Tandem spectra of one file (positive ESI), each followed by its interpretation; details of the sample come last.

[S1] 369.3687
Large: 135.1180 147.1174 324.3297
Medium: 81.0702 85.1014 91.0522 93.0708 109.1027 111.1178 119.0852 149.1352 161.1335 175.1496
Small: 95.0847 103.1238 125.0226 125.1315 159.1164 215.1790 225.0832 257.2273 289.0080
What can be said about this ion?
No confident formula. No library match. Eluted at 997 s.

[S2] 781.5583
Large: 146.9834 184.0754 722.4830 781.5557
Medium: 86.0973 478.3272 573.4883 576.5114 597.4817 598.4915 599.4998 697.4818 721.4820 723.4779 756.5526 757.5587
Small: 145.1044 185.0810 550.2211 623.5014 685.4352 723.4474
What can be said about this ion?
Mass differences fit C3H9N to 722.4830. No confident formula. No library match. Eluted at 997 s.

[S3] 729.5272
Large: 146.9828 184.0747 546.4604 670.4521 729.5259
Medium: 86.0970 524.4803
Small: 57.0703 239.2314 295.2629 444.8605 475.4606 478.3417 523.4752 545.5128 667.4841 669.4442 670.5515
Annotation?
A weak lead: PC 30:0, C38H76NO8P, [M+Na]+. What was isolated is the M+1 isotope of that ion. Confidence 0.68. Eluted at 998 s.

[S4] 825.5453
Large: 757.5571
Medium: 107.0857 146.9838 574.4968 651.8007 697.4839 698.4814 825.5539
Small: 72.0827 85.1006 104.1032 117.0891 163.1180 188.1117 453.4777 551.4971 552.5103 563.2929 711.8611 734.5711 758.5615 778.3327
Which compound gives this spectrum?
No confident formula. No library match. Eluted at 1012 s.

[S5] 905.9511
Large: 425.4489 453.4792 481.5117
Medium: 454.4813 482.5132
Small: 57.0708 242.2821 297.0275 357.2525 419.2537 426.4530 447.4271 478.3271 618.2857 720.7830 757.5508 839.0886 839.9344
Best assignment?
Tentatively 1-dodecyl-3-hexadecylurea, CCCCCCCCCCCCCCCCNC(=O)NCCCCCCCCCCCC or a related isomer (C29H60N2O, [2M+H]+). Another ion of the same compound would help confirm this. Confidence 0.59. Eluted at 1014 s.
Fragment ions: 425.4489: C27H57N2O+; 453.4792: C29H61N2O+; 481.5117: C31H65N2O+

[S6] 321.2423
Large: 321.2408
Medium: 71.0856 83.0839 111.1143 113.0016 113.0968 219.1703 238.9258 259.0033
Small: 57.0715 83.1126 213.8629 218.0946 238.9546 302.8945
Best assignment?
Best ion formula, uncertain: C18H34NaO3+. Another ion of the same compound would help confirm this. Eluted at 1023 s.

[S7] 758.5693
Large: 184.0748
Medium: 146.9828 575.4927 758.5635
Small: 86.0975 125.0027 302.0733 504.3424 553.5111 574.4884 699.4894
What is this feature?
A weak lead: PC 34:2, C42H80NO8P, [M+H]+. Another ion of the same compound would help confirm this. Confidence 0.59. Eluted at 1045 s.
Fragment ions: 86.0975: C5H12N+; 184.0748: C5H15NO4P+; 758.5635: C42H81NO8P+ (precursor)

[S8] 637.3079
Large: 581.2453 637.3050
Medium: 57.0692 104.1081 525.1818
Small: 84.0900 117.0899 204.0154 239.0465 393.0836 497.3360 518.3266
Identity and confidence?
Mass differences fit C4H8 to 581.2453. No confident formula. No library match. Eluted at 1050 s.

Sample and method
Organism: Mus musculus
MS platform: 6545 Q-TOF LC/MS
Study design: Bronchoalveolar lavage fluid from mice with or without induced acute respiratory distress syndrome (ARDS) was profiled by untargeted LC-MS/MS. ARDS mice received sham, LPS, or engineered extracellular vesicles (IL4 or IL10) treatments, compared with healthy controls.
Preparation in this study: BALF extracted with chloroform-methanol-water (1:3:1); Agilent 6545 Q-TOF, Poroshell 120 SB-C18 reversed-phase column, positive ESI mode, MS1 threshold 1E4, MS2 1E3.
Run details: health: ARDS; extract: chloroform-methanol-water (1:3:1); treatment: ARDS, LPS; latitude and longitude as deposited: 40.00 N, 83.02 W; material: bronchoalveolar lavage fluid
Study: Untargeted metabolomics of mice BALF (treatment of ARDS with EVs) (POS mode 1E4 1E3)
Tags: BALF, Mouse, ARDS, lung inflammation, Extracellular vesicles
